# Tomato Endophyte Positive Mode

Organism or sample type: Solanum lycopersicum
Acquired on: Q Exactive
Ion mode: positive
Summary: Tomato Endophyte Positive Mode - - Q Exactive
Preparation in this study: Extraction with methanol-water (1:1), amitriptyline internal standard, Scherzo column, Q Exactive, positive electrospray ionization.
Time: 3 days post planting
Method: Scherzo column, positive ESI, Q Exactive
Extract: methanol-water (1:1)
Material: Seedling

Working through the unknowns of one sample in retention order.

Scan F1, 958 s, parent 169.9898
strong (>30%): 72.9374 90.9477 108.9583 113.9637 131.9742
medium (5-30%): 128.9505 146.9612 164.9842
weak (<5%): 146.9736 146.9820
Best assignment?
Likely inorganic or metal-containing ion. Estimated probability 0.80.

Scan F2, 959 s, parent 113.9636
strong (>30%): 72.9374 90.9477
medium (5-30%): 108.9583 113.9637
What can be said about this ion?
Likely iron adduct ion: FeC2H4NO+. Estimated probability 0.97.

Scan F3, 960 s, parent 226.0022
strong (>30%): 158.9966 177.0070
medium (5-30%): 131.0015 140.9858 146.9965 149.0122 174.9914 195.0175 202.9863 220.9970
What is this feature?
Likely metal adduct ion. Estimated probability 0.77.
